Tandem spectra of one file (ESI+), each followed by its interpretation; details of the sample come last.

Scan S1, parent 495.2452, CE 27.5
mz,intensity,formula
60.045,5,C2H6NO+
86.097,19,C5H12N+
87.056,4,C3H7N2O+
102.055,3,
103.055,4,
120.081,100,C8H10N+
128.107,3,
148.060,6,C5H10NO4+
173.129,24,C8H17N2O2+
201.123,13,C9H17N2O3+
295.129,31,C14H19N2O5+
303.170,2,
348.192,3,
Assignment: Likely formula C23H34N4O8 ([M+H]+, ion C23H35N4O8+). (p = 0.87).

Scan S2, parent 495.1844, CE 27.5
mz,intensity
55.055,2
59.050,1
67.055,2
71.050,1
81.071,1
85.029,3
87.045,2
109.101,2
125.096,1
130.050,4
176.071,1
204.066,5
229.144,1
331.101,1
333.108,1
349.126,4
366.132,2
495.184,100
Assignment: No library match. Formula: undetermined. Low-mass fragments fit 130.050 C5H8NO3+, 125.096 C8H13O+, 109.101 C8H13+, 87.045 C4H7O2+, 85.029 C4H5O2+, 81.071 C6H9+.

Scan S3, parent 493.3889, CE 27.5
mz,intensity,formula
55.055,14,C4H7+
57.071,33,C4H9+
67.055,36,C5H7+
69.071,15,C5H9+
71.086,19,C5H11+
79.055,28,C6H7+
81.071,29,C6H9+
83.086,11,C6H11+
85.102,12,C6H13+
91.055,11,C7H7+
93.070,29,C7H9+
95.086,23,C7H11+
97.102,12,C7H13+
107.086,16,C8H11+
109.102,12,C8H13+
135.117,30,C10H15+
239.237,9,C16H31O+
493.389,100,C30H53O5+ (precursor)
Assignment: Tentative composition C30H53O5+.

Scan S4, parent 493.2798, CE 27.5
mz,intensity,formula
55.055,19,C4H7+
67.055,26,C5H7+
79.055,31,C6H7+
81.034,50,C5H5O+
81.071,30,C6H9+
83.050,15,C5H7O+
83.086,21,C6H11+
85.029,22,C4H5O2+
91.055,29,C7H7+
93.071,26,C7H9+
95.050,22,C6H7O+
105.070,21,C8H9+
107.086,16,C8H11+
119.086,16,C9H11+
163.112,19,C11H15O+
193.123,36,C12H17O2+
211.133,49,C12H19O3+
493.280,100,C27H41O8+ (precursor)
Assignment: Tentative composition C27H41O8+. (p = 0.81).

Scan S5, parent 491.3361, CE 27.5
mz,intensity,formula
67.055,6,C5H7+
69.071,3,
79.055,3,
81.071,8,C6H9+
91.055,3,
95.086,7,C7H11+
97.065,5,C6H9O+
97.102,3,
109.102,9,C8H13+
119.086,4,C9H11+
123.117,7,C9H15+
137.096,11,C9H13O+
163.039,3,
165.091,100,C10H13O2+
215.071,3,
259.096,4,
339.252,3,
473.142,11,
Assignment: Likely formula C29H46O6 ([M+H]+, ion C29H47O6+). Class: Prenol lipids. (p = 0.78).
Ranked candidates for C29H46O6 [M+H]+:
- Cc1c(C)c2c(c(C)c1O)CCC(C)(CCCC(C)CCCC(C)CCCC(C(=O)O)C(=O)O)O2 (in silico), p=9%
- Cc1c(C)c2c(c(C)c1O)CCC(C)(CCCC(C)CCCC(CCCC(C)C(=O)O)C(=O)O)O2 (in silico), p=4%
- Cc1c(C)c2c(c(C)c1O)CCC(C)(CCCC(CCCC(C)CCCC(C)C(=O)O)C(=O)O)O2 (in silico), p=3%
- none of these, p=84%

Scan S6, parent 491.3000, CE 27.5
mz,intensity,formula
55.055,42,C4H7+
67.055,49,C5H7+
79.055,63,C6H7+
81.071,51,C6H9+
91.055,36,C7H7+
93.070,61,C7H9+
95.050,27,C6H7O+
95.086,30,C7H11+
97.102,31,C7H13+
107.050,50,C7H7O+
107.086,35,C8H11+
121.065,31,C8H9O+
125.096,27,C8H13O+
227.127,29,C12H19O4+
367.227,31,
385.238,36,C24H33O4+
459.274,100,C27H39O6+
491.302,51,C28H43O7+ (precursor)
Assignment: Tentative composition C28H43O7+. (p = 0.56).

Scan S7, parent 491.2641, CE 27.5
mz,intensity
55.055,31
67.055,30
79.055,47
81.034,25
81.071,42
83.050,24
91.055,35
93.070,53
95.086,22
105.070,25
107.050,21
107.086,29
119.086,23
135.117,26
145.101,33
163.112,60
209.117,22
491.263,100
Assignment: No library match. Formula: undetermined. Low-mass fragments fit 163.112 C11H15O+, 145.101 C11H13+, 135.117 C10H15+, 119.086 C9H11+, 107.086 C8H11+, 107.050 C7H7O+, 105.070 C8H9+, 95.086 C7H11+, 93.070 C7H9+, 91.055 C7H7+, 83.050 C5H7O+, 81.071 C6H9+, 81.034 C5H5O+, 79.055 C6H7+. Often a marker: 91.055 (benzyl or tropylium); isomers are possible.

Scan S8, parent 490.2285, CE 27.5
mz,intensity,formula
57.034,10,C3H5O+
69.034,3,
71.050,77,C4H7O+
75.045,5,C3H7O2+
83.050,5,C5H7O+
85.029,100,C4H5O2+
97.029,4,C5H5O2+
105.070,2,
111.044,4,
124.052,3,
127.039,4,
129.055,46,C6H9O3+
137.059,2,
145.050,2,
147.065,21,C6H11O4+
164.092,5,C6H14NO4+
165.091,9,C10H13O2+
Assignment: Tentatively Eugenol rutinoside, C=CCc1ccc(OC2OC(COC3OC(C)C(O)C(O)C3O)C(O)C(O)C2O)c(OC)c1 or a related isomer (C22H32O11, [M+NH4]+). (p = 0.52).
Ranked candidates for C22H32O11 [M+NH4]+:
- Eugenol rutinoside, C=CCc1ccc(OC2OC(COC3OC(C)C(O)C(O)C3O)C(O)C(O)C2O)c(OC)c1, p=35%
- none of these, p=65%

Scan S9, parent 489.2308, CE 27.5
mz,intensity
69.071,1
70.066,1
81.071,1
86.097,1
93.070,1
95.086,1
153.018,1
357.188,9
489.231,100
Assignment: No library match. Formula: undetermined. Mass differences fit C5H8O4 to 357.188. Low-mass fragments fit 95.086 C7H11+, 93.070 C7H9+, 86.097 C5H12N+, 81.071 C6H9+.

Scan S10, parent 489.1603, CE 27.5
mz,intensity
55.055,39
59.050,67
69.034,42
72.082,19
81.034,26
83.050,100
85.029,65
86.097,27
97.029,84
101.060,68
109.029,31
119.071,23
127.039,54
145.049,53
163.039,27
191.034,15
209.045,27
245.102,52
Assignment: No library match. Formula: undetermined. Low-mass fragments fit 127.039 C6H7O3+, 119.071 C5H11O3+, 109.029 C6H5O2+, 101.060 C5H9O2+, 97.029 C5H5O2+, 86.097 C5H12N+, 85.029 C4H5O2+, 83.050 C5H7O+. Often a marker: 86.097 (leucine or isoleucine immonium); isomers are possible.

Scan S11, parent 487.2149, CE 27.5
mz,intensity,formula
85.029,1,C4H5O2+
325.163,2,C15H26NaO6+
361.022,1,
409.750,1,
487.215,100,C21H36NaO11+ (precursor)
Assignment: Likely formula C21H36O11 ([M+Na]+, ion C21H36NaO11+). (p = 0.71).

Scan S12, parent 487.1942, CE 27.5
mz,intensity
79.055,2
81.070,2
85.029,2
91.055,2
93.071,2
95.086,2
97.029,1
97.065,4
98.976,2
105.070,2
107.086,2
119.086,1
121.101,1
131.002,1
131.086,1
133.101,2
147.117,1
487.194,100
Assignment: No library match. Formula: undetermined. Low-mass fragments fit 133.101 C10H13+, 131.086 C10H11+, 121.101 C9H13+, 119.086 C9H11+, 107.086 C8H11+, 105.070 C8H9+, 97.065 C6H9O+, 97.029 C5H5O2+, 95.086 C7H11+, 93.071 C7H9+, 91.055 C7H7+, 85.029 C4H5O2+, 81.070 C6H9+, 79.055 C6H7+. Often a marker: 91.055 (benzyl or tropylium); isomers are possible.

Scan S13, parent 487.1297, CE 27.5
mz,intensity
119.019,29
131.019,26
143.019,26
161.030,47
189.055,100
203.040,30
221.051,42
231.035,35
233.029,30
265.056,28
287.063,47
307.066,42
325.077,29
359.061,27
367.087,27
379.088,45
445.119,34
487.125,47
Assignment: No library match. Formula: undetermined. Mass differences fit C2H2O to 445.119, C6H10O5 to 325.077, C6H12O6 to 307.066.

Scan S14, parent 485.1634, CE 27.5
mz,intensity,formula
69.034,1,C4H5O+
70.066,1,
81.071,1,C6H9+
85.029,1,C4H5O2+
91.055,1,C7H7+
98.976,1,
127.039,1,C6H7O3+
147.044,1,C9H7O2+
163.040,1,C9H7O3+
174.055,1,
191.069,1,C9H12NaO3+
353.121,7,C15H22NaO8+
354.119,1,
485.164,100,C20H30NaO12+ (precursor)
Assignment: Tentative composition C20H30NaO12+. (p = 0.72).

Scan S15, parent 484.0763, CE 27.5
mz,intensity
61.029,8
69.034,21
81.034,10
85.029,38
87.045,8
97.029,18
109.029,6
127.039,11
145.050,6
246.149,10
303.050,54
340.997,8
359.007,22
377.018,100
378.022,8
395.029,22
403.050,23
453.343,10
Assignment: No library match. Ranked ion formulas (unconfirmed): C13H24N3NaO11PS+ (74% of fragment height). If right, neutral C13H24N3O11PS, [M+Na]+. If C13H24N3NaO11PS+: fragments: 395.029 C10H17N2NaO9PS+, 377.018 C10H15N2NaO8PS+, 109.029 C6H5O2+, 97.029 C5H5O2+, 87.045 C4H7O2+, 85.029 C4H5O2+, 81.034 C5H5O+, 69.034 C4H5O+, 61.029 C2H5O2+.

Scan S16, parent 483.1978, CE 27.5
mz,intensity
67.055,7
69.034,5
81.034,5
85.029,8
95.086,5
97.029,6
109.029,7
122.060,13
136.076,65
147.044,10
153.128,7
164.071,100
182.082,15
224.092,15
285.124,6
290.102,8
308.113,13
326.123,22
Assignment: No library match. Ranked ion formulas (unconfirmed): C22H31N2O10+ (90% of fragment height). Low-mass fragments fit 153.128 C10H17O+, 136.076 C8H10NO+, 122.060 C7H8NO+, 109.029 C6H5O2+, 97.029 C5H5O2+, 95.086 C7H11+, 85.029 C4H5O2+. Often a marker: 136.076 (tyrosine immonium); isomers are possible.

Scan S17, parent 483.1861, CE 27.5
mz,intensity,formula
141.070,13,C11H9+
161.060,21,C10H9O2+
169.065,13,C12H9O+
187.075,45,C12H11O2+
189.091,24,C12H13O2+
195.081,15,C14H11O+
197.060,16,C13H9O2+
201.055,12,C12H9O3+
213.091,19,C14H13O2+
215.070,100,C13H11O3+
223.076,22,C15H11O2+
237.144,16,
241.086,44,C15H13O3+
243.102,17,C15H15O3+
246.149,62,
247.097,22,C14H15O4+
259.097,24,C15H15O4+
377.018,11,
Assignment: Likely formula C23H30O11 ([M+H]+, ion C23H31O11+). (p = 0.89).

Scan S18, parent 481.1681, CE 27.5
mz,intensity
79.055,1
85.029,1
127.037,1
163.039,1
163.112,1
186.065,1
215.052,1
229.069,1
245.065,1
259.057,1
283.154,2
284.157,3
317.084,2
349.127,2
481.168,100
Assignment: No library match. Formula: undetermined. Mass differences fit C5H8O4 to 349.127. Low-mass fragments fit 163.112 C11H15O+, 79.055 C6H7+.

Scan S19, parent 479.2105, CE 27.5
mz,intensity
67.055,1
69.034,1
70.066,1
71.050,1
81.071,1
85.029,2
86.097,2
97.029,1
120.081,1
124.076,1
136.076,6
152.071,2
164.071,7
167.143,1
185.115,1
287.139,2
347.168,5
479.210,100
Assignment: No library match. Formula: undetermined. Low-mass fragments fit 167.143 C11H19O+, 152.071 C8H10NO2+, 136.076 C8H10NO+, 124.076 C7H10NO+, 120.081 C8H10N+, 86.097 C5H12N+, 85.029 C4H5O2+, 81.071 C6H9+, 71.050 C4H7O+, 70.066 C4H8N+. Often a marker: 136.076 (tyrosine immonium), 120.081 (phenylalanine immonium), 86.097 (leucine or isoleucine immonium); isomers are possible.

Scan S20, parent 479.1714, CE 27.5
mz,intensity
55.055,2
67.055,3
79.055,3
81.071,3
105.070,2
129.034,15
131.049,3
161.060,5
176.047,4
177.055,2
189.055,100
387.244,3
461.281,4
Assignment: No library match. Ranked ion formulas (unconfirmed): C27H27O8+ (73% of fragment height); C28H23N4O4+ (69% of fragment height); C22H32NaO8S+ (73% of fragment height).

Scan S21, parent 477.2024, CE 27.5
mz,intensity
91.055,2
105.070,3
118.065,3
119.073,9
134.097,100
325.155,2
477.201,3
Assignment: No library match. Ranked ion formulas (unconfirmed): C27H29N2O6+ (100% of fragment height). If right, neutral C27H28N2O6, [M+H]+. Low-mass fragments fit 134.097 C9H12N+.

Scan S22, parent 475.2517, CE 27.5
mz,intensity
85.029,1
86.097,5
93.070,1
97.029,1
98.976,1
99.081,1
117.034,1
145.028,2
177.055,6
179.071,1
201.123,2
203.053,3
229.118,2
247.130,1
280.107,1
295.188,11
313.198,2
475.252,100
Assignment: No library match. Formula: undetermined. Mass differences fit C6H12O6 to 295.188. Low-mass fragments fit 99.081 C6H11O+, 97.029 C5H5O2+, 93.070 C7H9+, 86.097 C5H12N+, 85.029 C4H5O2+. Often a marker: 86.097 (leucine or isoleucine immonium); isomers are possible.

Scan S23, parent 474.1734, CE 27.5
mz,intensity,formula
111.056,4,
120.045,2,
132.045,23,C8H6NO+
134.060,5,C8H8NO+
151.061,8,C6H7N4O+
194.067,4,
242.093,5,C13H12N3O2+
257.103,4,C12H17O6+
259.119,9,
284.114,5,
302.125,13,
327.119,3,
345.131,100,C15H17N6O4+
474.174,18,C20H24N7O7+ (precursor)
Assignment: Likely Folinic acid, Nc1nc(=O)c2c([nH]1)NCC(CNc1ccc(C(=O)NC(CCC(=O)O)C(=O)O)cc1)N2C=O (C20H23N7O7, [M+H]+). (p = 0.71).
Ranked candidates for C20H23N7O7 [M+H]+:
- Folinic acid, Nc1nc(=O)c2c([nH]1)NCC(CNc1ccc(C(=O)NC(CCC(=O)O)C(=O)O)cc1)N2C=O, p=71%
- none of these, p=29%

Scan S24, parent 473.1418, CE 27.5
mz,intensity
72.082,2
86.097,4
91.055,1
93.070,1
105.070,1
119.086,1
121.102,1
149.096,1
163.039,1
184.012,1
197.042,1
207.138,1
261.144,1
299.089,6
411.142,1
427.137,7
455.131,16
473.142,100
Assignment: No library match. Formula: undetermined. Mass differences fit H2O to 455.131, CH2O2 to 427.137. Low-mass fragments fit 149.096 C10H13O+, 93.070 C7H9+, 86.097 C5H12N+. Often a marker: 86.097 (leucine or isoleucine immonium); isomers are possible.

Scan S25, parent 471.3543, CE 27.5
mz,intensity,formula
55.055,10,C4H7+
70.066,1,
83.086,8,C6H11+
100.076,3,C5H10NO+
100.113,66,C6H14N+
111.044,5,C6H7O2+
117.139,1,
128.071,4,C6H10NO2+
140.071,1,
182.154,15,C11H20NO+
209.165,12,C12H21N2O+
210.149,21,C12H20NO2+
226.191,2,
227.175,3,C12H23N2O2+
228.161,2,
245.186,2,
453.343,4,
471.355,100,C24H47N4O5+ (precursor)
Assignment: Tentatively NCCCCCCNC(=O)CCCCC(=O)NCCCCCCNC(=O)CCCCC(=O)O or a related isomer (C24H46N4O5, [M+H]+). (p = 0.51).
Ranked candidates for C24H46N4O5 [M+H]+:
- NCCCCCCNC(=O)CCCCC(=O)NCCCCCCNC(=O)CCCCC(=O)O, p=40%
- none of these, p=60%

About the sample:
Study organism: Gardenia jasminoides
Acquired on: Q Exactive
Title: Reference metabolome of Gardenia jasminoides, several tissues, redundant spectra removed
